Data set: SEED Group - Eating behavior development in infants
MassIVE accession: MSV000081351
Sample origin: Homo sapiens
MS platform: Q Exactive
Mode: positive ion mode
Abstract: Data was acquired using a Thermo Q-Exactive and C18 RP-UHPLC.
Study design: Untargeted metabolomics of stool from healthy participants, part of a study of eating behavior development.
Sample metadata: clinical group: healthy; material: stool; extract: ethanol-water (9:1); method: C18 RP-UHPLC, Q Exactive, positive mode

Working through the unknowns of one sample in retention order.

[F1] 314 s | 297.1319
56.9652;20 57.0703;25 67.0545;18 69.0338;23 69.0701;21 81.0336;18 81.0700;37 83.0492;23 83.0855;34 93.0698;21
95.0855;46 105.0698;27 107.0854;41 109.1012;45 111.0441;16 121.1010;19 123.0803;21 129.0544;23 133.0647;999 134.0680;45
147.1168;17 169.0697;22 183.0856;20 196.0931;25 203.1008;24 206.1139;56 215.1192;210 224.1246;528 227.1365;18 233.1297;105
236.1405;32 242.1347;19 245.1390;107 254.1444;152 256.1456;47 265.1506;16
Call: Best ion formula, uncertain: C15H21O6+. A better scan would help confirm this.

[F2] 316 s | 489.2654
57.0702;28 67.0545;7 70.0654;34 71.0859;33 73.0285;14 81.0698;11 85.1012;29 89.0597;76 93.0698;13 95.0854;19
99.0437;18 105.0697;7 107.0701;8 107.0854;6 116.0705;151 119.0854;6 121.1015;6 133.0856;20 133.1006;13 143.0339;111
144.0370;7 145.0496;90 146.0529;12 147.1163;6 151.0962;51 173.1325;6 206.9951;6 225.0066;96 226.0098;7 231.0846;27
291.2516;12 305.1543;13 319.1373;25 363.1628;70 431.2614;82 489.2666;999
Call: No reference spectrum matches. Formula: undetermined. Small ions: 116.0705 C5H10NO2+, 95.0854 C7H11+, 93.0698 C7H9+, 89.0597 C4H9O2+, 85.1012 C6H13+, 81.0698 C6H9+, 73.0285 C3H5O2+, 71.0859 C5H11+, 70.0654 C4H8N+, 57.0702 C4H9+.

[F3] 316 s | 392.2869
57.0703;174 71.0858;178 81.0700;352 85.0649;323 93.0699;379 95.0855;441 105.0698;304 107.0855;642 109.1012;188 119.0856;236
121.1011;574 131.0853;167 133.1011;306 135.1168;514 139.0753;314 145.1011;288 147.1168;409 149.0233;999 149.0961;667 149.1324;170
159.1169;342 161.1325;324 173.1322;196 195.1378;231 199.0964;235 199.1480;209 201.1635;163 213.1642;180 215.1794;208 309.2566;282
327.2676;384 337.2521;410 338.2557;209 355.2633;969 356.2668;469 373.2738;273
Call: Likely 12-Ketolithocholic acid, CC(CCC(=O)O)C1CCC2C3CCC4CC(O)CCC4(C)C3CC(=O)C12C or a close isomer (C24H38O4, [M+H]+). Likely class: Steroids and steroid derivatives. The selected precursor is its M+1 isotope peak. Confidence 0.78.

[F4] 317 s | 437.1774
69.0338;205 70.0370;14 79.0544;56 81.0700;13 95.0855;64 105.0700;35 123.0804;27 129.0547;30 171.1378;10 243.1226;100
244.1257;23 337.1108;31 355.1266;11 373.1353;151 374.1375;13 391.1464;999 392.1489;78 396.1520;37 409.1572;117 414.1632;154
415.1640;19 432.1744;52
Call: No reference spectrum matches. Formula: undetermined. Small ions: 95.0855 C7H11+, 79.0544 C6H7+, 69.0338 C4H5O+.

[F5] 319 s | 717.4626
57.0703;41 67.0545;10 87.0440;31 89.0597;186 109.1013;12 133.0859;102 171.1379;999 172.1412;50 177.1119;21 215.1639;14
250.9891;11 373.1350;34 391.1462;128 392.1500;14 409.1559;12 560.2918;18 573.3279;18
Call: Likely CCCCCCCC(=O)OCCOCCOCCOCCOCCOCCOCCOCCOCCOCCOCCOCCOCCO (C34H68O15, [M+H]+). Likely class: Fatty Acyls. Confidence 0.73.
Fragment ions: 57.0703 C4H9+; 89.0597 C4H9O2+; 171.1379 C10H19O2+
Possible structures for C34H68O15 [M+H]+ (probability): CCCCCCCC(=O)OCCOCCOCCOCCOCCOCCOCCOCCOCCOCCOCCOCCOCCO: 73%; other: 27%

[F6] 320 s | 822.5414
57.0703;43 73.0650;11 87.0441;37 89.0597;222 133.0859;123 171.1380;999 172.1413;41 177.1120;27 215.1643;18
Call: Likely CCCCCCCC(=O)OCCOCCOCCOCCOCCOCCOCCOCCOCCOCCOCCOCCOCCOCCOCCO (C38H76O17, [M+NH4]+). Likely class: Fatty Acyls. Confidence 0.73.
Fragment ions: 57.0703 C4H9+; 89.0597 C4H9O2+; 171.1380 C10H19O2+
Possible structures for C38H76O17 [M+NH4]+ (probability): CCCCCCCC(=O)OCCOCCOCCOCCOCCOCCOCCOCCOCCOCCOCCOCCOCCOCCOCCO: 73%; CCCCC(CC)C(=O)OCCOCCOCCOCCOCCOCCOCCOCCOCCOCCOCCOCCOCCOCCOCCO: 4%; other: 23%

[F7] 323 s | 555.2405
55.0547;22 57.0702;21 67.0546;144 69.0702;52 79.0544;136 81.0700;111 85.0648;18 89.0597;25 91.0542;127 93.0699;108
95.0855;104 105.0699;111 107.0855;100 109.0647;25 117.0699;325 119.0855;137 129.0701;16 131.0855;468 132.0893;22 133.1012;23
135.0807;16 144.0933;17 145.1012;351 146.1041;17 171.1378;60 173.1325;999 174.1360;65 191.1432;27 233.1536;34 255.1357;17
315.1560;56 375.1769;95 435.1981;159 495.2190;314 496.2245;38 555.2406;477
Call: Ion C25H40NaO12+, likely [M+Na]+ of C25H40O12; structure open. Another ion of the same compound would help confirm this. Confidence 0.73.
Fragment ions: 67.0546 C5H7+; 69.0702 C5H9+; 79.0544 C6H7+; 81.0700 C6H9+; 91.0542 C7H7+; 93.0699 C7H9+; 95.0855 C7H11+; 105.0699 C8H9+; 107.0855 C8H11+; 117.0699 C9H9+; 119.0855 C9H11+; 131.0855 C10H11+; 145.1012 C11H13+; 171.1378 C10H19O2+; 173.1325 C13H17+; 315.1560 C17H24NaO4+; 375.1769 C19H28NaO6+; 435.1981 C21H32NaO8+; 495.2190 C23H36NaO10+; 555.2406 C25H40NaO12+ (precursor)

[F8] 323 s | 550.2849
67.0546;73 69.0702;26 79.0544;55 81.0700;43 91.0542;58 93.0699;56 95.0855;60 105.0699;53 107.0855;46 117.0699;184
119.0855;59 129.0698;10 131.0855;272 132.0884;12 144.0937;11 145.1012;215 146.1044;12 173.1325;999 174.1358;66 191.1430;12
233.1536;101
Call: Ion C25H44NO12+, likely [M+NH4]+ of C25H40O12; structure open. Confidence 0.79.
Fragment ions: 67.0546 C5H7+; 79.0544 C6H7+; 81.0700 C6H9+; 91.0542 C7H7+; 93.0699 C7H9+; 95.0855 C7H11+; 105.0699 C8H9+; 107.0855 C8H11+; 117.0699 C9H9+; 119.0855 C9H11+; 131.0855 C10H11+; 145.1012 C11H13+; 173.1325 C13H17+; 233.1536 C15H21O2+

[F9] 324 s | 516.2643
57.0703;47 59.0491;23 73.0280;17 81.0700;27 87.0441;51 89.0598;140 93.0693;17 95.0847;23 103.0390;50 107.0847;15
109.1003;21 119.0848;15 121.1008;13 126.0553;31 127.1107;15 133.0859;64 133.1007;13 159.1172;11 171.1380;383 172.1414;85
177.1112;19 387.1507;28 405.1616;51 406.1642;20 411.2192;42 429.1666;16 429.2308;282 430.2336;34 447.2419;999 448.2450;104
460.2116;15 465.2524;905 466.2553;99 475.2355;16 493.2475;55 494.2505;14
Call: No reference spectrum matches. Formula: undetermined. Small ions: 171.1380 C10H19O2+, 103.0390 C4H7O3+, 89.0598 C4H9O2+, 87.0441 C4H7O2+.

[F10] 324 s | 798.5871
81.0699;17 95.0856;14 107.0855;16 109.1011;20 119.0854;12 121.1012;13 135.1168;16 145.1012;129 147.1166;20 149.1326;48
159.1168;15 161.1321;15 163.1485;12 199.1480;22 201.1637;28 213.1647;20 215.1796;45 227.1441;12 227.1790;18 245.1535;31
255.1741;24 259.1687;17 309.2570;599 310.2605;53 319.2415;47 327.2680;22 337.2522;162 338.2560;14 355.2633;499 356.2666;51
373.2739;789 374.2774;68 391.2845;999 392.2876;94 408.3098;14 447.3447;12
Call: Likely 12-Ketolithocholic acid, CC(CCC(=O)O)C1CCC2C3CCC4CC(O)CCC4(C)C3CC(=O)C12C or a close isomer (C24H38O4, [2M+NH4]+). Likely class: Steroids and steroid derivatives. Another ion of the same compound would help confirm this. Confidence 0.78.
Fragment ions: 145.1012 C11H13+; 149.1326 C11H17+; 215.1796 C16H23+; 309.2570 C23H33+; 319.2415 C24H31+; 337.2522 C24H33O+; 355.2633 C24H35O2+; 373.2739 C24H37O3+; 391.2845 C24H39O4+

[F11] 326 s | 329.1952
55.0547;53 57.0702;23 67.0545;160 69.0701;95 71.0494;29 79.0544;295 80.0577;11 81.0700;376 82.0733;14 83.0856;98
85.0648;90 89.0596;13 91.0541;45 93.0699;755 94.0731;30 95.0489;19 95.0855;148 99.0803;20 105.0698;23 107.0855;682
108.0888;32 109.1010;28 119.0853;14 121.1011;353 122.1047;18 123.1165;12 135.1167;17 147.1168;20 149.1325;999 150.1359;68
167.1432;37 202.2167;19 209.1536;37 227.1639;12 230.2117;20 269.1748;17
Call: Ion C17H29O6+, likely [M+H]+ of C17H28O6; structure open. Likely class: Carboxylic acids and derivatives. Confidence 0.86.
Fragment ions: 55.0547 C4H7+; 67.0545 C5H7+; 69.0701 C5H9+; 79.0544 C6H7+; 81.0700 C6H9+; 83.0856 C6H11+; 85.0648 C5H9O+; 91.0541 C7H7+; 93.0699 C7H9+; 95.0855 C7H11+; 107.0855 C8H11+; 121.1011 C9H13+; 149.1325 C11H17+

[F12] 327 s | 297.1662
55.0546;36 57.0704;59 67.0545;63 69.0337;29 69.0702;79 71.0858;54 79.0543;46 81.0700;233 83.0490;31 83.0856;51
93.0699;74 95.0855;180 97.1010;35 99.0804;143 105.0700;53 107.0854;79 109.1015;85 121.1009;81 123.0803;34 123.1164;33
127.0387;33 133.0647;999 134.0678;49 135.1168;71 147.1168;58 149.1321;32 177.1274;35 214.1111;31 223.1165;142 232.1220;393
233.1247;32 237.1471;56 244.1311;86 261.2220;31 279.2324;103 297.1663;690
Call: Best ion formula, uncertain: C14H26NaO5+. Another ion of the same compound would help confirm this. Confidence 0.75.
Fragment ions: 57.0704 C4H9+; 67.0545 C5H7+; 69.0702 C5H9+; 71.0858 C5H11+; 79.0543 C6H7+; 81.0700 C6H9+; 83.0856 C6H11+; 93.0699 C7H9+; 95.0855 C7H11+; 99.0804 C6H11O+; 105.0700 C8H9+; 107.0854 C8H11+; 109.1015 C8H13+; 121.1009 C9H13+; 133.0647 C9H9O+; 135.1168 C10H15+; 147.1168 C11H15+; 237.1471 C12H22NaO3+; 297.1663 C14H26NaO5+ (precursor)

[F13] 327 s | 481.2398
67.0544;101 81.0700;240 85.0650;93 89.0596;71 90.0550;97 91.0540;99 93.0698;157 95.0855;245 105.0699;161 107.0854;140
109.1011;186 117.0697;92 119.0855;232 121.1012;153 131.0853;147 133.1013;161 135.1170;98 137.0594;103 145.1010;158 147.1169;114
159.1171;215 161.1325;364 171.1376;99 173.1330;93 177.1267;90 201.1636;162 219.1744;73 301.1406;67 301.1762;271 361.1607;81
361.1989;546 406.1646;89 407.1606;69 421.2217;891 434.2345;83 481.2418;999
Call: Best ion formula, uncertain: C23H38NaO9+. Confidence 0.59.
Fragment ions: 67.0544 C5H7+; 81.0700 C6H9+; 85.0650 C5H9O+; 89.0596 C4H9O2+; 91.0540 C7H7+; 93.0698 C7H9+; 95.0855 C7H11+; 105.0699 C8H9+; 107.0854 C8H11+; 109.1011 C8H13+; 117.0697 C9H9+; 119.0855 C9H11+; 121.1012 C9H13+; 131.0853 C10H11+; 135.1170 C10H15+; 137.0594 C8H9O2+; 145.1010 C11H13+; 147.1169 C11H15+; 159.1171 C12H15+; 161.1325 C12H17+; 171.1376 C10H19O2+; 173.1330 C13H17+; 177.1267 C12H17O+; 201.1636 C15H21+; 219.1744 C15H23O+; 301.1406 C16H22NaO4+; 301.1762 C17H26NaO3+; 361.1607 C18H26NaO6+; 361.1989 C19H30NaO5+; 481.2418 C23H38NaO9+ (precursor)

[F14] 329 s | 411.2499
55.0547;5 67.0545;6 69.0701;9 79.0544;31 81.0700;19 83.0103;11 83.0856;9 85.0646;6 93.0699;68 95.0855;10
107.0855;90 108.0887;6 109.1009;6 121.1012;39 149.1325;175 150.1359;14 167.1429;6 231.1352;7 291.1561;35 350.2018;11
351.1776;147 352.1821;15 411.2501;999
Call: Best ion formula, uncertain: C24H36NaO4+. Confidence 0.51.
Fragment ions: 69.0701 C5H9+; 79.0544 C6H7+; 81.0700 C6H9+; 83.0103 C2H4NaO2+; 83.0856 C6H11+; 93.0699 C7H9+; 95.0855 C7H11+; 107.0855 C8H11+; 121.1012 C9H13+; 149.1325 C11H17+; 231.1352 C13H20NaO2+; 291.1561 C15H24NaO4+; 411.2501 C24H36NaO4+ (precursor)

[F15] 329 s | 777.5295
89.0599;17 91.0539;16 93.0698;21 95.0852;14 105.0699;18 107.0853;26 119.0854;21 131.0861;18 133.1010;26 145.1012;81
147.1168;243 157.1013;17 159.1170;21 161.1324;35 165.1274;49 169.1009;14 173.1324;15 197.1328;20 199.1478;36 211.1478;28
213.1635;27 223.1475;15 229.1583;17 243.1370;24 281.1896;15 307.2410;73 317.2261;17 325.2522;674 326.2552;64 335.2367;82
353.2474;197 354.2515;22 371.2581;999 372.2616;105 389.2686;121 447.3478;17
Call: Best ion formula, uncertain: C48H73O8+. Confidence 0.90.
Fragment ions: 145.1012 C11H13+; 147.1168 C11H15+; 165.1274 C11H17O+; 307.2410 C23H31+; 325.2522 C23H33O+; 335.2367 C24H31O+; 353.2474 C24H33O2+; 371.2581 C24H35O3+; 389.2686 C24H37O4+
